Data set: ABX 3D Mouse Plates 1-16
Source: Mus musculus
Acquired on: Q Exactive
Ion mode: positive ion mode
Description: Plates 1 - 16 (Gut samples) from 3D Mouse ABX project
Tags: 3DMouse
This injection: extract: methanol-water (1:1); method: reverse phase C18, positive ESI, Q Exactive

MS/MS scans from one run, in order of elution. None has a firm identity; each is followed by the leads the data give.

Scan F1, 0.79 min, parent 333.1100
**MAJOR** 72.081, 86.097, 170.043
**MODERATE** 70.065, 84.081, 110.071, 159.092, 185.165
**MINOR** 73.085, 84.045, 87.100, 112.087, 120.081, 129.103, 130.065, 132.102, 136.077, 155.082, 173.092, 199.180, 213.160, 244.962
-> Low-mass fragments fit 159.092 C10H11N2+, 155.082 C7H11N2O2+, 132.102 C6H14NO2+, 129.103 C6H13N2O+, 120.081 C8H10N+, 110.071 C5H8N3+, 86.097 C5H12N+, 84.081 C5H10N+, 84.045 C4H6NO+, 72.081 C4H10N+, 70.065 C4H8N+.

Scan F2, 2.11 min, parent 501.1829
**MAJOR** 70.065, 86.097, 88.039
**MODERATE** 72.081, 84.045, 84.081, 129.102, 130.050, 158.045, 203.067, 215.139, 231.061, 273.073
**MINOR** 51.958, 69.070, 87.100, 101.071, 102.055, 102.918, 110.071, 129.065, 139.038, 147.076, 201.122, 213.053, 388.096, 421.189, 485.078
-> Low-mass fragments fit 147.076 C5H11N2O3+, 130.050 C5H8NO3+, 129.102 C6H13N2O+, 102.055 C4H8NO2+, 101.071 C4H9N2O+, 88.039 C3H6NO2+, 86.097 C5H12N+, 84.081 C5H10N+, 84.045 C4H6NO+, 72.081 C4H10N+, 70.065 C4H8N+. Ranked ion formulas (unconfirmed): C20H29N4O11+ 0.28.

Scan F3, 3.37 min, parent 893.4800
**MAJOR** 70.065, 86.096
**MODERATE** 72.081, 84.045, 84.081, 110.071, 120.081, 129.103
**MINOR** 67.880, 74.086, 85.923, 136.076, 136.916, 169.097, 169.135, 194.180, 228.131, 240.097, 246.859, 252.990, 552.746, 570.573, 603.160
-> Low-mass fragments fit 136.076 C8H10NO+, 129.103 C6H13N2O+, 120.081 C8H10N+, 110.071 C5H8N3+, 86.096 C5H12N+, 84.081 C5H10N+, 84.045 C4H6NO+, 72.081 C4H10N+, 70.065 C4H8N+.

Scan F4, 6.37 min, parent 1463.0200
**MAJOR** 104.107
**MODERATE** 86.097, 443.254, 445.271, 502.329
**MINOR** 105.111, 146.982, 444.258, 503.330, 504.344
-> Low-mass fragments fit 104.107 C5H14NO+, 86.097 C5H12N+.

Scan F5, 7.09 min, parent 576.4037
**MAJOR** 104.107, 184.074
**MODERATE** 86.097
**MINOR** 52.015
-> Likely the lipid LPC 22:2 (C30H58NO7P, [M+H]+).
Peak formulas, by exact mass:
m/z 184.074 C5H15NO4P+
m/z 104.107 C5H14NO+
m/z 86.097 C5H12N+
